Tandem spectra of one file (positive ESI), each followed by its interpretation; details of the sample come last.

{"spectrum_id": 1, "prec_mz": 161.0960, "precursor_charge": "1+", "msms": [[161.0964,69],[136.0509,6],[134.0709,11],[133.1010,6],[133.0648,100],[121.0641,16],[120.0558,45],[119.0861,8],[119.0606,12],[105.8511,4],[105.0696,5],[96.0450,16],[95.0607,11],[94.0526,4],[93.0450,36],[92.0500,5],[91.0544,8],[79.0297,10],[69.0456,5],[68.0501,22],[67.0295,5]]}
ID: Tentative composition C11H13O+. Retention 17.1 min.

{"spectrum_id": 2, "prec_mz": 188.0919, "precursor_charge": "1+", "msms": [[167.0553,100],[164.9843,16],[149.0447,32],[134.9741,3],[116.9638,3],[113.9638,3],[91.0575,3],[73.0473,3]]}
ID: Likely siloxane background ion. Estimated probability 0.95. Retention 17.1 min.

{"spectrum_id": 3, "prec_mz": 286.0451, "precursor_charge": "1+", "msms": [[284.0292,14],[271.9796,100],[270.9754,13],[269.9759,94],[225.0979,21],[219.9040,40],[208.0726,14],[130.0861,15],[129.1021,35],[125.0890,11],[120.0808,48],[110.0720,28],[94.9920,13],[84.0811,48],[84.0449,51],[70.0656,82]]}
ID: Likely inorganic or metal-containing ion. A better scan would help confirm this. Estimated probability 0.78. Retention 17.2 min.

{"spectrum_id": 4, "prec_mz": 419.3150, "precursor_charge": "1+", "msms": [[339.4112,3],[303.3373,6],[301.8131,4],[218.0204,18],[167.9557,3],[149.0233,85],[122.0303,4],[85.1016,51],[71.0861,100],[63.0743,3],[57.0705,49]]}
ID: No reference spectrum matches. Candidate ion formulas, none certain: C26H43O4+ (score 0.89, explains 53%). The first would be C26H42O4 as [M+H]+. If C26H43O4+: fragment formulas: 149.0233 C8H5O3+, 85.1016 C6H13+, 71.0861 C5H11+, 57.0705 C4H9+. Retention 17.2 min.

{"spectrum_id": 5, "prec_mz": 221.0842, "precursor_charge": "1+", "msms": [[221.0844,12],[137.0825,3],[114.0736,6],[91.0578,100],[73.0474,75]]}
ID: Likely metal adduct ion. Estimated probability 0.97. Retention 17.3 min.

{"spectrum_id": 6, "prec_mz": 174.1276, "precursor_charge": "1+", "msms": [[174.1276,100,"C12H16N+ (precursor)"],[159.1039,11,"C11H13N+•"],[158.0967,6,"C11H12N+ loss of CH4"],[145.0885,7,"C10H11N+•"],[144.0805,4,"C10H10N+ loss of C2H6"],[132.0808,22,"C9H10N+ loss of C3H6"],[118.0655,10,"C8H8N+ loss of C4H8"],[88.0218,19],[75.0273,4],[58.9896,3]]}
ID: [M+H]+ of C12H15N, probably 2,2,4-Trimethyl-1,2-dihydroquinoline, CC1=CC(C)(C)Nc2ccccc21. Estimated probability 0.82. Retention 17.4 min.
Candidates for C12H15N [M+H]+, with the chance of each: 2,2,4-Trimethyl-1,2-dihydroquinoline, CC1=CC(C)(C)Nc2ccccc21, p=82% | not listed, p=18%

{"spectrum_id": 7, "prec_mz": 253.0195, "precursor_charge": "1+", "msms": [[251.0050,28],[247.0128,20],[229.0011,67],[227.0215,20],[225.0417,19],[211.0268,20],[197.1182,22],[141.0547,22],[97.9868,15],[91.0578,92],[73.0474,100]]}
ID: Likely iron adduct ion: FeC7H17O4S+. Estimated probability 0.92. Retention 17.5 min.

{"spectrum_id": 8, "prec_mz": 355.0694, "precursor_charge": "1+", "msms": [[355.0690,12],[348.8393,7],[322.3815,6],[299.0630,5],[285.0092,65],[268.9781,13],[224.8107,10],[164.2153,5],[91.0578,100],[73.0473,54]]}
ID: Likely siloxane background ion. Estimated probability 0.95. Retention 17.5 min.

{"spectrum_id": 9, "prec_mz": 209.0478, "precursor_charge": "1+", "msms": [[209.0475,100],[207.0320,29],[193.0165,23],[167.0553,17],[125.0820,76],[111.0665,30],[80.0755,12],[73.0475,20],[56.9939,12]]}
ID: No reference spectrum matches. Formula: undetermined. Small ions: 111.0665 C4H7N4+. Retention 17.5 min.

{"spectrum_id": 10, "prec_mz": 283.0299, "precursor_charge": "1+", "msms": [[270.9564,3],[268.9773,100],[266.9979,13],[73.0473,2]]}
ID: Likely inorganic or metal-containing ion. Estimated probability 0.80. Retention 17.5 min.

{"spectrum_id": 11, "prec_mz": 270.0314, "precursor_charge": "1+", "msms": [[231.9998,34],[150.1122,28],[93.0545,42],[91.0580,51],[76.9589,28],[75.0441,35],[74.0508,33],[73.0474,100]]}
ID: Likely siloxane background ion. A better scan would help confirm this. Estimated probability 0.93. Retention 17.6 min.

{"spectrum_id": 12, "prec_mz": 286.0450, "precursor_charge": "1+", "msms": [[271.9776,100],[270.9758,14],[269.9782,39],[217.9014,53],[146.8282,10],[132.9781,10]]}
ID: Likely inorganic or metal-containing ion. Estimated probability 0.80. Retention 17.7 min.

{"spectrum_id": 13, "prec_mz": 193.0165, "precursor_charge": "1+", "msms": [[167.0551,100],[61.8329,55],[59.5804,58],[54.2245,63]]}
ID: Likely siloxane background ion. A better scan would help confirm this. Estimated probability 0.93. Retention 17.8 min.

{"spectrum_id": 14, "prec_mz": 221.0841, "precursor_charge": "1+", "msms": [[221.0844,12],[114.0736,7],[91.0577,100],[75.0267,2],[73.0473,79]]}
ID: Likely metal adduct ion. Estimated probability 0.97. Retention 17.8 min.

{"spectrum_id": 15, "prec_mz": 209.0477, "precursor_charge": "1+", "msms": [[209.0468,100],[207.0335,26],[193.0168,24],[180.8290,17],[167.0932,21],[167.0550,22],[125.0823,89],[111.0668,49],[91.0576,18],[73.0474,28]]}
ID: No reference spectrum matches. Formula: undetermined. Small ions: 111.0668 C4H7N4+. Retention 17.8 min.

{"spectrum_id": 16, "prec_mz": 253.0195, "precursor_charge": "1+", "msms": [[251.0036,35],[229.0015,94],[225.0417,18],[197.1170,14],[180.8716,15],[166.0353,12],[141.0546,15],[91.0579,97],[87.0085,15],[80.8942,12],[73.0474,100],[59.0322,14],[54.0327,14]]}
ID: Likely iron adduct ion: FeC7H17O4S+. Estimated probability 0.92. Retention 17.8 min.

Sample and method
Organism: Synechococcus elongatus
Mass spectrometer: Q Exactive HF
Preparation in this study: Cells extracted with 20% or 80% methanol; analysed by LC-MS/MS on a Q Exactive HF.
Extract: 80% methanol
Genotype: cutA knockout
Strain: PCC 7942
Project: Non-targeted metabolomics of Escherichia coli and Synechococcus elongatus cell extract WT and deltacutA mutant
